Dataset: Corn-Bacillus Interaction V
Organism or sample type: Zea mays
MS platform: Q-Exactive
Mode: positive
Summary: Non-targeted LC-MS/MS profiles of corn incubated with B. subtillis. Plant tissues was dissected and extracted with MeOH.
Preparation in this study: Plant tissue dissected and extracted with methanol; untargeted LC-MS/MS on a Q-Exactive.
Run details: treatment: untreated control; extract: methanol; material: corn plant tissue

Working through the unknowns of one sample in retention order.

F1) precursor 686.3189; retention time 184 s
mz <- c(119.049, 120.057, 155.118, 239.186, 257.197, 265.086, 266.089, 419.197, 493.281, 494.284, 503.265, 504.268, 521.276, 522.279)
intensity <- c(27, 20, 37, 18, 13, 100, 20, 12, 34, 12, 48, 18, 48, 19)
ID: Low-mass fragments fit 155.118 C8H15N2O+. Ranked ion formulas (unconfirmed): C38H48N5O3S2+ 0.15.

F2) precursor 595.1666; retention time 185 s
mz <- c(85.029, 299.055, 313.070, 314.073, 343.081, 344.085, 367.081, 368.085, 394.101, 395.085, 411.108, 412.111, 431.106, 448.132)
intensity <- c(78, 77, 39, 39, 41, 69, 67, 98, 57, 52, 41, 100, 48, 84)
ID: The ion is C27H31O15+.

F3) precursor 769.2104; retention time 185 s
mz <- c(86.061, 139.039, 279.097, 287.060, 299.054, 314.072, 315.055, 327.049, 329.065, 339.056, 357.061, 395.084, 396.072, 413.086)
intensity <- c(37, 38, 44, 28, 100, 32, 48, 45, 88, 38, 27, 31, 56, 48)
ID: Low-mass fragments fit 139.039 C7H7O3+.

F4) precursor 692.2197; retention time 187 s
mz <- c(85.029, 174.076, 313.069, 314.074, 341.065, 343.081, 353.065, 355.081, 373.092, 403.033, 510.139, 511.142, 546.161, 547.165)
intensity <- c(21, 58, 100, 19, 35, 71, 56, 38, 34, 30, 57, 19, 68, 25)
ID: C32H38NO16+; most likely C32H37NO16 as [M+H]+. No structure assigned. Confidence 0.79.
Peaks: 85.029 = C4H5O2+; 174.076 = C7H12NO4+; 313.069 = C17H13O6+; 341.065 = C18H13O7+; 343.081 = C18H15O7+; 353.065 = C19H13O7+; 355.081 = C19H15O7+; 373.092 = C19H17O8+; 510.139 = C26H24NO10+; 546.161 = C26H28NO12+

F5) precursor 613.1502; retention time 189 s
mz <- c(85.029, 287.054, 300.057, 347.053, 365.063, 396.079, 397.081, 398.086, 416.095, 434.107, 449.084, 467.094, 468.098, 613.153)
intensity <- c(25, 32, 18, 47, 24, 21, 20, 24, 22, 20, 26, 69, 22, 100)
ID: C28H30NaO14+; most likely C28H30O14 as [M+Na]+. No structure assigned. Confidence 0.85.
Peaks: 85.029 = C4H5O2+; 287.054 = C15H11O6+; 347.053 = C18H12NaO6+; 365.063 = C18H14NaO7+; 396.079 = C19H17NaO8+•; 398.086 = C17H18O11+•; 416.095 = C17H20O12+•; 434.107 = C17H22O13+•; 449.084 = C22H18NaO9+; 467.094 = C22H20NaO10+; 613.153 = C28H30NaO14+ precursor

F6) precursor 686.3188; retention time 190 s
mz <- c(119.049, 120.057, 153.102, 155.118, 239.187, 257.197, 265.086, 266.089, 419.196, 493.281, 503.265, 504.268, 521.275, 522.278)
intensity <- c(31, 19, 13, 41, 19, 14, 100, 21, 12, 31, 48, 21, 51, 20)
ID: Unknown.

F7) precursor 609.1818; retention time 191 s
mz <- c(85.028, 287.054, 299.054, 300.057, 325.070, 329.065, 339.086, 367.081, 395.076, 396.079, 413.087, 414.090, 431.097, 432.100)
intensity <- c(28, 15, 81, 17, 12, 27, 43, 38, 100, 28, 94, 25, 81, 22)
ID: C28H33O15+; most likely C28H32O15 as [M+H]+. No structure assigned. Confidence 0.99.
Peaks: 85.028 = C4H5O2+; 287.054 = C15H11O6+; 299.054 = C16H11O6+; 325.070 = C18H13O6+; 329.065 = C17H13O7+; 339.086 = C19H15O6+; 367.081 = C20H15O7+; 413.087 = C21H17O9+; 431.097 = C21H19O10+

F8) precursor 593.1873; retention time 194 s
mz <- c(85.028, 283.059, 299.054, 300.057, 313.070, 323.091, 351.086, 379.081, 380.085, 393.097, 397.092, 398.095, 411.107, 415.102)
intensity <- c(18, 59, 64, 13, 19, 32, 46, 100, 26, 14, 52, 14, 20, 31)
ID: C28H33O14+; most likely C28H32O14 as [M+H]+. No structure assigned. Confidence 0.99.
Peaks: 85.028 = C4H5O2+; 283.059 = C16H11O5+; 299.054 = C16H11O6+; 313.070 = C17H13O6+; 323.091 = C19H15O5+; 351.086 = C20H15O6+; 397.092 = C21H17O8+; 411.107 = C22H19O8+; 415.102 = C21H19O9+

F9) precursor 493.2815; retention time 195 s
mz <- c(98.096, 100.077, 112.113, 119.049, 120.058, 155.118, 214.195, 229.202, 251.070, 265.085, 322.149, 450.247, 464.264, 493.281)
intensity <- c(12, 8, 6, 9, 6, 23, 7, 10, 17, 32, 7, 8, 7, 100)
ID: Tentatively O=C1C2c3cc(ccc3OC2c2ccc(O)cc2)C2CC(O)=NCCCN1CCCCNCCCN2 or a related isomer (C28H36N4O4, [M+H]+). Class: 2-arylbenzofuran flavonoids. Confidence 0.52.
Ranked candidates for C28H36N4O4 [M+H]+: O=C1C2c3cc(ccc3OC2c2ccc(O)cc2)C2CC(O)=NCCCN1CCCCNCCCN2 37%; O=C1CC2NCCCCNCCCN(CCCN1)C(=O)C1c3cc2ccc3OC1c1ccc(O)cc1 8%; O=C1CC2NCCCNCCCCN(CCCN1)C(=O)C=Cc1ccc(O)c(c1)Oc1ccc2cc1 8%; O=C1CC2NCCCNCCCCN(CCCN1)C(=O)C1c3c(cccc32)OC1c1ccc(O)cc1 6%; none of these 41%
Peaks: 98.096 = C6H12N+; 119.049 = C8H7O+; 155.118 = C8H15N2O+; 229.202 = C11H25N4O+; 251.070 = C16H11O3+; 265.085 = C17H13O3+; 493.281 = C28H37N4O4+ precursor

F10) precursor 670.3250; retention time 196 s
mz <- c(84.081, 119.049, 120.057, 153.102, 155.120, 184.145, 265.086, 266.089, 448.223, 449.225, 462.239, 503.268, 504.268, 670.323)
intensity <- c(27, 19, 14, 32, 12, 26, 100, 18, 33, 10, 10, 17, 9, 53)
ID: Low-mass fragments fit 84.081 C5H10N+.

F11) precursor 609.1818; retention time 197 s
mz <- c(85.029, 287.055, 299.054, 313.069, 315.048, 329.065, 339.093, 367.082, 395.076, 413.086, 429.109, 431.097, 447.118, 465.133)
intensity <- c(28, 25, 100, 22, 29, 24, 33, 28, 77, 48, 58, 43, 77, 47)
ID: Tentatively Diosmin, COc1ccc(-c2cc(=O)c3c(O)cc(OC4OC(COC5OC(C)C(O)C(O)C5O)C(O)C(O)C4O)cc3o2)cc1O or a related isomer (C28H32O15, [M+H]+). Class: Flavonoids. Confidence 0.64.
Peaks: 85.029 = C4H5O2+; 287.055 = C15H11O6+; 299.054 = C16H11O6+; 313.069 = C17H13O6+; 329.065 = C17H13O7+; 339.093 = C12H19O11+; 367.082 = C20H15O7+; 413.086 = C21H17O9+; 431.097 = C21H19O10+

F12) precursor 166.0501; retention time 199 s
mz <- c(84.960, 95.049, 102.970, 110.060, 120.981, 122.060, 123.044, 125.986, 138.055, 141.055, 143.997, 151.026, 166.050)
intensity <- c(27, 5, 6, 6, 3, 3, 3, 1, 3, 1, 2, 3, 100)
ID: Likely calcium adduct ion: CaC2H12N3O3+. Confidence 0.59.

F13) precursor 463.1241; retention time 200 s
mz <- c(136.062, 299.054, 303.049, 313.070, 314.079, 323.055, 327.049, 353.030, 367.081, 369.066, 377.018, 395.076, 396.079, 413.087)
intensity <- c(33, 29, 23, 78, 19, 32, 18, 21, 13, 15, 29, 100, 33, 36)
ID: Tentative composition C22H23O11+. Confidence 0.57.
Peaks: 299.054 = C16H11O6+; 303.049 = C15H11O7+; 313.070 = C17H13O6+; 314.079 = C17H14O6+•; 327.049 = C17H11O7+; 367.081 = C20H15O7+ (loss of C2H8O4); 395.076 = C21H15O8+ (loss of CH8O3); 413.087 = C21H17O9+ (loss of CH6O2)

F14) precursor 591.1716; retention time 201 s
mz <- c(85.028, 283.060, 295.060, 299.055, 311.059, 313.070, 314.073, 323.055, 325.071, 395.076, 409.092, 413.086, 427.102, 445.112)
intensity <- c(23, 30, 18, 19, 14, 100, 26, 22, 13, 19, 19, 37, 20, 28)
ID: C28H31O14+; most likely C28H30O14 as [M+H]+. No structure assigned. Confidence 0.76.
Peaks: 85.028 = C4H5O2+; 283.060 = C16H11O5+; 295.060 = C17H11O5+; 299.055 = C16H11O6+; 311.059 = C10H15O11+; 313.070 = C17H13O6+; 323.055 = C18H11O6+; 325.071 = C18H13O6+; 395.076 = C21H15O8+; 409.092 = C22H17O8+; 413.086 = C21H17O9+; 427.102 = C22H19O9+; 445.112 = C22H21O10+

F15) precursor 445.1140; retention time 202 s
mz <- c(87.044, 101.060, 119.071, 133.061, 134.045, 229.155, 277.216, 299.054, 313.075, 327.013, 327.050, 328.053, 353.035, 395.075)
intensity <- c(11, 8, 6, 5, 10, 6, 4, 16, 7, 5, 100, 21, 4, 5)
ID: Low-mass fragments fit 119.071 C5H11O3+, 101.060 C5H9O2+, 87.044 C4H7O2+. Ranked ion formulas (unconfirmed): C14H25N2O12S+ 0.12.

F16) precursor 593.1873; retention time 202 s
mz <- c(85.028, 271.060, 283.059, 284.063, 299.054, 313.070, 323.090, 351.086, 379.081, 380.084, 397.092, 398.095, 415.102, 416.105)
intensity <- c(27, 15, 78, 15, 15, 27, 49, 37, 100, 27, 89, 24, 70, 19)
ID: C28H33O14+; most likely C28H32O14 as [M+H]+. No structure assigned. Confidence 0.98.
Peaks: 85.028 = C4H5O2+; 271.060 = C15H11O5+; 283.059 = C16H11O5+; 299.054 = C16H11O6+; 313.070 = C17H13O6+; 323.090 = C19H15O5+; 351.086 = C20H15O6+; 397.092 = C21H17O8+; 415.102 = C21H19O9+

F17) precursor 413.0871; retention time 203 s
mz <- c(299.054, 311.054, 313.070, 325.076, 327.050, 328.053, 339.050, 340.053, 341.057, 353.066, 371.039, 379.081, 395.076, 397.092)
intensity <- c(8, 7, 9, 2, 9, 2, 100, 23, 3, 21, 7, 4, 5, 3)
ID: C21H17O9+; most likely C21H16O9 as [M+H]+. No structure assigned. Confidence 0.82.
Peaks: 299.054 = C16H11O6+; 311.054 = C17H11O6+; 313.070 = C17H13O6+; 327.050 = C17H11O7+ (loss of C4H6O2); 339.050 = C18H11O7+ (loss of C3H6O2); 353.066 = C19H13O7+ (loss of C2H4O2); 371.039 = C18H11O9+ (loss of C3H6); 395.076 = C21H15O8+ (loss of H2O)

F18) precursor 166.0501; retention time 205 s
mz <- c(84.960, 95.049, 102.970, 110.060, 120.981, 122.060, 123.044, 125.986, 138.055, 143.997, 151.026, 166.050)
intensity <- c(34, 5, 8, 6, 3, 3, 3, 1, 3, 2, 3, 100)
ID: Likely calcium adduct ion: CaC2H12N3O3+. Confidence 0.59.

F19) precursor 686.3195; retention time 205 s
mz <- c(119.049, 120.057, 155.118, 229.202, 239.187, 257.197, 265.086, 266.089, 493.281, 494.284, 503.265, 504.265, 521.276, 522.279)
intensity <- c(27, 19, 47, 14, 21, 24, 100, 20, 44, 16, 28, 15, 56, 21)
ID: Low-mass fragments fit 155.118 C8H15N2O+. Ranked ion formulas (unconfirmed): C38H48N5O3S2+ 0.15.

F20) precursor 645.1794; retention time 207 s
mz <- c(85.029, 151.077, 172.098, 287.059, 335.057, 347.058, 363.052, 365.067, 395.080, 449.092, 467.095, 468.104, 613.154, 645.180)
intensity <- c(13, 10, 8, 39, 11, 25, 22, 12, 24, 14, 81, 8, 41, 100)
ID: C29H34NaO15+; most likely C29H34O15 as [M+Na]+. No structure assigned. Confidence 0.75.
Peaks: 85.029 = C4H5O2+; 287.059 = C8H15O11+; 335.057 = C10H16NaO11+; 347.058 = C11H16NaO11+; 363.052 = C11H16NaO12+; 365.067 = C20H13O7+; 467.095 = C22H20NaO10+; 613.154 = C28H30NaO14+ (loss of CH4O); 645.180 = C29H34NaO15+ precursor

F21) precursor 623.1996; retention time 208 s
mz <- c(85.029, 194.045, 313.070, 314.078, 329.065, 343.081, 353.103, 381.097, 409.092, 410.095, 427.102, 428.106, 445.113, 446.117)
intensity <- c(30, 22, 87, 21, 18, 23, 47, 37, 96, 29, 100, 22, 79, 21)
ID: C29H35O15+; most likely C29H34O15 as [M+H]+. No structure assigned. Confidence 0.77.
Peaks: 85.029 = C4H5O2+; 313.070 = C17H13O6+; 314.078 = C17H14O6+•; 329.065 = C17H13O7+; 343.081 = C18H15O7+; 353.103 = C20H17O6+; 381.097 = C21H17O7+; 427.102 = C22H19O9+; 445.113 = C22H21O10+

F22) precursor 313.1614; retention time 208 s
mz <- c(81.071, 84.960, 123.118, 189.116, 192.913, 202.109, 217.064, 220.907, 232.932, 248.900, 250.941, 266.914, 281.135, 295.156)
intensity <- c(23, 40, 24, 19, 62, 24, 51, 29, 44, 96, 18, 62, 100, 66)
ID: Precursor loses CH4O to 281.135. Low-mass fragments fit 81.071 C6H9+.

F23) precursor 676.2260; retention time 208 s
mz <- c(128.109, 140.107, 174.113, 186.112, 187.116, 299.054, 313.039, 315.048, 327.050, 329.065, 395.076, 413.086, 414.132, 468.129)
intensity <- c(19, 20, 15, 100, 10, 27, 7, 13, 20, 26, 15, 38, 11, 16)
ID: Tentative composition C32H38NO15+. Confidence 0.56.
Peaks: 140.107 = C8H14NO+; 174.113 = C8H16NO3+; 186.112 = C9H16NO3+; 299.054 = C16H11O6+; 313.039 = C9H13O12+; 315.048 = C16H11O7+; 327.050 = C17H11O7+; 329.065 = C17H13O7+; 395.076 = C21H15O8+; 413.086 = C21H17O9+; 414.132 = C22H22O8+•; 468.129 = C24H22NO9+

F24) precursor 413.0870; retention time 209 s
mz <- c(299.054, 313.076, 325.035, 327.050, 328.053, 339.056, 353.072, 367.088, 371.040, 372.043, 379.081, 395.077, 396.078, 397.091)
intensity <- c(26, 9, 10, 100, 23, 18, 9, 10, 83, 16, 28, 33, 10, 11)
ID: C21H17O9+; most likely C21H16O9 as [M+H]+. No structure assigned. Confidence 0.77.
Peaks: 299.054 = C16H11O6+; 325.035 = C17H9O7+ (loss of C4H8O2); 327.050 = C17H11O7+ (loss of C4H6O2); 371.040 = C18H11O9+ (loss of C3H6); 395.077 = C21H15O8+ (loss of H2O)

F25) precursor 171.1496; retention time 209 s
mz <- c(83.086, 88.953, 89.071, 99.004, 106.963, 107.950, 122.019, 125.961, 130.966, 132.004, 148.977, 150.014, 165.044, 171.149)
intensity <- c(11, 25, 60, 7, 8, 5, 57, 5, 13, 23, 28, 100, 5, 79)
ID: Tentative composition C9H19N2O+. This spectrum alone may not be enough to confirm it. Much of the strong signal is not assigned to this ion.

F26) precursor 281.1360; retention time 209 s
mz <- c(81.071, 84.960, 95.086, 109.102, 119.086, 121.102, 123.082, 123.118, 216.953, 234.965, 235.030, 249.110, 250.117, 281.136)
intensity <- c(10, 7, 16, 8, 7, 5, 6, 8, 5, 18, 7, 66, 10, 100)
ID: C13H22NaO5+; most likely C13H22O5 as [M+Na]+. No structure assigned. Confidence 0.85.
Peaks: 81.071 = C6H9+; 95.086 = C7H11+; 119.086 = C9H11+; 121.102 = C9H13+; 249.110 = C12H18NaO4+ (loss of CH4O); 281.136 = C13H22NaO5+ precursor

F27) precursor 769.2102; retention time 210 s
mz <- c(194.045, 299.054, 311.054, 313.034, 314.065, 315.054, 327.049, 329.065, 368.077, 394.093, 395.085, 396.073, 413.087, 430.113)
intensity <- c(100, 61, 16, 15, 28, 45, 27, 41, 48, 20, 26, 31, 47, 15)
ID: No annotation.

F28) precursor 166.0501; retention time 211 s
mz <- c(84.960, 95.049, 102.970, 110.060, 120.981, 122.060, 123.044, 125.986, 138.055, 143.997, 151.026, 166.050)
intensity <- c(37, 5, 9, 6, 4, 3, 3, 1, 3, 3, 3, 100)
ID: Likely calcium adduct ion: CaC2H12N3O3+. Confidence 0.59.

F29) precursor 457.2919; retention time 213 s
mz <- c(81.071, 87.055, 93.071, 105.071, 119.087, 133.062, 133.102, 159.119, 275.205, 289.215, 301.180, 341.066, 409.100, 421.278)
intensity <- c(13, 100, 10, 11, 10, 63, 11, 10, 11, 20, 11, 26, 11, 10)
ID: Low-mass fragments fit 87.055 C3H7N2O+.
